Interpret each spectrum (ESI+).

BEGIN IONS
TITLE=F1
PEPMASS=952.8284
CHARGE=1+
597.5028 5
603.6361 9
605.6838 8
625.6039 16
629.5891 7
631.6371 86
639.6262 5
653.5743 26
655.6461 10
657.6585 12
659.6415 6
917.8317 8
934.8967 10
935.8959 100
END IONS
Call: Best ion formula, uncertain: C61H110NO6+. Observed at 1696 s.

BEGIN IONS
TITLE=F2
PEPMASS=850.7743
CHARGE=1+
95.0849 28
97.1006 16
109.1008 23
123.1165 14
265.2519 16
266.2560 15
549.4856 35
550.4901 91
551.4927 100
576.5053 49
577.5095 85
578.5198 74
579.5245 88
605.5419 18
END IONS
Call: Ion formula C53H102NO6+; adduct and structure open. The selected precursor is its M+2 isotope peak. Observed at 1674 s.

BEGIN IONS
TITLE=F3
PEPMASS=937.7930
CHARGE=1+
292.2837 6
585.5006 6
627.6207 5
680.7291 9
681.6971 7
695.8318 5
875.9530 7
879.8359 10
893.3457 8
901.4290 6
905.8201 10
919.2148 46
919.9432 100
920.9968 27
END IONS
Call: Best ion formula, uncertain: C59H105N2O6+. This ion alone may not settle the call. Observed at 1626 s.

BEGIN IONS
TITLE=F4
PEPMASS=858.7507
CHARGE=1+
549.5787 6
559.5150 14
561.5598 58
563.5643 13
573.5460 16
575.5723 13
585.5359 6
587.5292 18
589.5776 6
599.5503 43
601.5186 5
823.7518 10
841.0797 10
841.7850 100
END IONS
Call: Best ion formula, uncertain: C54H100NO6+. Observed at 1636 s.

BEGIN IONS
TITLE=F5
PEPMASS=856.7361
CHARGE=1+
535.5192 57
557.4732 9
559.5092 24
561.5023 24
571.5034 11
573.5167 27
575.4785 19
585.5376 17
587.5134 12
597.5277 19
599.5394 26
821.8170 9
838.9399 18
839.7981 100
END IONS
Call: Best ion formula, uncertain: C54H98NO6+. Observed at 1619 s.

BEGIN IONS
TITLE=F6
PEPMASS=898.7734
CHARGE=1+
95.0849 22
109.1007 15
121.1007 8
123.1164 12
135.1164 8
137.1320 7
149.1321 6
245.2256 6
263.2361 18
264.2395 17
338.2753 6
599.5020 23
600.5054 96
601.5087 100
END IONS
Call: Ion formula C57H102NO6+; adduct and structure open. The selected precursor is its M+2 isotope peak. Observed at 1624 s.

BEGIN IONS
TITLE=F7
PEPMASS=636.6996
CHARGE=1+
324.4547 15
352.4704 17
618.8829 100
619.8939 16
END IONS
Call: Likely inorganic or metal-containing ion. This scan alone may not settle the call. Observed at 1674 s.

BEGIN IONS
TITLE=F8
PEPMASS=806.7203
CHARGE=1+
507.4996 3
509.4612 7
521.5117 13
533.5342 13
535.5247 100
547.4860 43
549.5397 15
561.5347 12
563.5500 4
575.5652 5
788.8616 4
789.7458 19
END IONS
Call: Best ion formula, uncertain: C50H96NO6+. Observed at 1628 s.

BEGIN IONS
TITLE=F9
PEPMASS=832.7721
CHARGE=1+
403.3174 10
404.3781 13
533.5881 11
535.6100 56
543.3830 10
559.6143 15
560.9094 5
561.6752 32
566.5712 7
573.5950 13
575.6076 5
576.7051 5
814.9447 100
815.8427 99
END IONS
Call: Best ion formula, uncertain: C53H102NO5+. This scan alone may not settle the call. Observed at 1695 s.

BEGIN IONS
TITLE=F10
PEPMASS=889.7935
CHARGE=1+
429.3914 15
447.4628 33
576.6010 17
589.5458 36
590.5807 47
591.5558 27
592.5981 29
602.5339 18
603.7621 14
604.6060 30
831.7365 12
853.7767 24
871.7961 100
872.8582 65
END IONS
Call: Best ion formula, uncertain: C55H105N2O6+. This ion alone may not settle the call. Observed at 1676 s.

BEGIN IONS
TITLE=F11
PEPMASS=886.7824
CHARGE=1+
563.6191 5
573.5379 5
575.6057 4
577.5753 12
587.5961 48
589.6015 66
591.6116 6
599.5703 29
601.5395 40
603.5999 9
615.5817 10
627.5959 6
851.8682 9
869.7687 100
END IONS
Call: Best ion formula, uncertain: C56H104NO6+. Observed at 1662 s.

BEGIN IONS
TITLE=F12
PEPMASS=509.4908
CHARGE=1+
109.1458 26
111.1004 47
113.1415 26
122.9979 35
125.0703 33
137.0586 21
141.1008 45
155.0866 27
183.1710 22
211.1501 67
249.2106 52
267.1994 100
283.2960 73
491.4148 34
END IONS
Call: Unknown. Observed at 1688 s.

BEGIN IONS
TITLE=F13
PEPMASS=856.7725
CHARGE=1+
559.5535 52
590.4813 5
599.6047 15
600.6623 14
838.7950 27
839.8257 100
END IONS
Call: Best ion formula, uncertain: C55H102NO5+. Observed at 1666 s.

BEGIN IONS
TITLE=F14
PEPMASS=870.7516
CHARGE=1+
287.1818 6
523.4860 12 C37H63O+
549.5223 98 C36H69O3+
571.5155 23
573.5106 22 C37H67NO3+•
575.5328 18
577.5336 14 C41H69O+
587.5153 8
597.5282 26
599.5419 20
603.5424 17
835.7899 8
852.9368 7
853.7652 100
END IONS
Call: Best ion formula, uncertain: C55H100NO6+. Likely class: Glycerolipids. Observed at 1643 s.

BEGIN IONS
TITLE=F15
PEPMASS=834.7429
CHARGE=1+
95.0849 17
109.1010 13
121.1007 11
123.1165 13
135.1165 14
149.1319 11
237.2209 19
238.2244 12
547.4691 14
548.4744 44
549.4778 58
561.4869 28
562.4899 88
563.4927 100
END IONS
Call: Best ion formula, uncertain: C52H98NO6+. The selected precursor is its M+2 isotope peak. Observed at 1627 s.

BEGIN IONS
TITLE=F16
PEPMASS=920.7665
269.2055 4
287.1795 5 C22H23+
313.2578 12
573.5322 4
575.5536 9 C42H71+
597.5386 6 C44H69+
599.5568 100 C37H75O5+
601.5909 10 C41H77O2+
623.5692 3
647.5534 14
664.6920 4
885.8435 4
902.8585 9
903.8258 42
END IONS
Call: Best ion formula, uncertain: C59H102NO6+. Observed at 1636 s.

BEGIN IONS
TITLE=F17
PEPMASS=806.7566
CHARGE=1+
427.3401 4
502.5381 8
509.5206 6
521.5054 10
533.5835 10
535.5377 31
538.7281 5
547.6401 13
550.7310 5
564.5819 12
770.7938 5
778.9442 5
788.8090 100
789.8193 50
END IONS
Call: Best ion formula, uncertain: C51H100NO5+. Observed at 1690 s.

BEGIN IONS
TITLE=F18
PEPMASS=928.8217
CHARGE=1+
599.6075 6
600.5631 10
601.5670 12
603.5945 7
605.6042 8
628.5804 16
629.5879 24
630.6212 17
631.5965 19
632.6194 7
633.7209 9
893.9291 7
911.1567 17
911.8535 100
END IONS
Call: Best ion formula, uncertain: C59H108NO6+. The selected precursor is its M+2 isotope peak. Observed at 1686 s.

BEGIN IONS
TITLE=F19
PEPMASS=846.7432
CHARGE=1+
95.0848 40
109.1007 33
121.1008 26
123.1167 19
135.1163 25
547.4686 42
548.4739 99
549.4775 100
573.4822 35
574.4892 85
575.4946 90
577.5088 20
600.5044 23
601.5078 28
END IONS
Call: Ion formula C53H98NO6+; adduct and structure open. The selected precursor is its M+2 isotope peak. Observed at 1623 s.

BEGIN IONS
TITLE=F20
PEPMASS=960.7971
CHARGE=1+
275.2714 5 C20H35+
295.2015 3
313.2125 4
339.2712 14
613.5381 77 C37H73O6+
615.6533 6
627.5808 10
639.6124 14
647.5686 3
651.6028 100 C45H79O2+
661.5599 17 C41H75NO5+•
925.9003 3
942.8005 7
943.8275 43
END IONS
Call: Ion C62H106NO6+, likely [M+NH4]+ of C62H102O6; structure open. Likely class: Glycerolipids. Observed at 1642 s.

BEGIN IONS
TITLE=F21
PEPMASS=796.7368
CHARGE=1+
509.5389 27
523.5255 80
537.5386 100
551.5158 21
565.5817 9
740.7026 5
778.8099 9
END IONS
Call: Ion formula C49H98NO6+; adduct and structure open. This scan alone may not settle the call. Observed at 1665 s.

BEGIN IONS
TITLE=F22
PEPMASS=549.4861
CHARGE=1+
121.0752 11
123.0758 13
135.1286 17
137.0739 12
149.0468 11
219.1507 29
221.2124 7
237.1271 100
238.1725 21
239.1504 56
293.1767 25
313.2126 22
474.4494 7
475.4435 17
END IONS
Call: Ion formula C35H65O4+; adduct and structure open. This scan alone may not settle the call. Observed at 1644 s.

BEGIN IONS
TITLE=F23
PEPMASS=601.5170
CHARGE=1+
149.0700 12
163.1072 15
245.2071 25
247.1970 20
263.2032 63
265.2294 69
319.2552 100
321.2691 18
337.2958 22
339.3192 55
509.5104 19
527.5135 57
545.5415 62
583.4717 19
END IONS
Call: Best ion formula, uncertain: C39H69O4+. This scan alone may not settle the call. Some main peaks are unassigned, so the spectrum may be mixed. Observed at 1682 s.

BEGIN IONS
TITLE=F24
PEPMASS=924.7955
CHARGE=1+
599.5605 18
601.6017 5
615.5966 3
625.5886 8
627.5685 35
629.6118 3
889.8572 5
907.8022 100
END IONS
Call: Best ion formula, uncertain: C59H106NO6+. This scan alone may not settle the call. Observed at 1655 s.

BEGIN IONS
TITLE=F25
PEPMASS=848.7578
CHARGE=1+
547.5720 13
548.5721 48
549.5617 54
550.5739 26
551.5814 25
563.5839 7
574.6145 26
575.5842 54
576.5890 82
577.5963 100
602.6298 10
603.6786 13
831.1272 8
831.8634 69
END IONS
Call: Best ion formula, uncertain: C53H100NO6+. The selected precursor is its M+2 isotope peak. Observed at 1649 s.

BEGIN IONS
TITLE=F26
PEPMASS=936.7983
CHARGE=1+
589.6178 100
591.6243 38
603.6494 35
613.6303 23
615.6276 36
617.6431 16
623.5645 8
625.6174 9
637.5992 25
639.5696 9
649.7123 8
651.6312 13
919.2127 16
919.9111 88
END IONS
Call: Best ion formula, uncertain: C60H106NO6+. Observed at 1665 s.

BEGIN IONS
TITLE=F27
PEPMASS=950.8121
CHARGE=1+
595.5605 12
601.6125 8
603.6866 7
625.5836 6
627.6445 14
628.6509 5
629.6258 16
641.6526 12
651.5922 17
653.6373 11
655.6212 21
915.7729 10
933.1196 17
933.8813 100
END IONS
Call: Best ion formula, uncertain: C61H108NO6+. Some main peaks are unassigned, so the spectrum may be mixed. Observed at 1667 s.

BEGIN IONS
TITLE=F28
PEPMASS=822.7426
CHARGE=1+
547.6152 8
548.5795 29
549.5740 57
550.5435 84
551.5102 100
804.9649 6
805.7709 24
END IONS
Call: Best ion formula, uncertain: C51H98NO6+. The selected precursor is its M+2 isotope peak. Observed at 1642 s.

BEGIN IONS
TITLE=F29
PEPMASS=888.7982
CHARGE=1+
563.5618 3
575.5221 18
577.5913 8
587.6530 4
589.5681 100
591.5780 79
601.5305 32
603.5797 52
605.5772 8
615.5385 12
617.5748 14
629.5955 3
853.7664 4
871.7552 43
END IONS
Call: Best ion formula, uncertain: C56H106NO6+. Observed at 1695 s.

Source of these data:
Source given for the study: soil microbial community
Instrument: LTQ Orbitrap Velos Pro
Study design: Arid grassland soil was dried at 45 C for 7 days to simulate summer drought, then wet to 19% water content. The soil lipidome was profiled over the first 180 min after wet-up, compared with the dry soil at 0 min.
Treatment: dry soil, no rewetting
Time: 0 min after wet-up
Method: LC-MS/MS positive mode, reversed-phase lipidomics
Material: arid grassland soil
Study: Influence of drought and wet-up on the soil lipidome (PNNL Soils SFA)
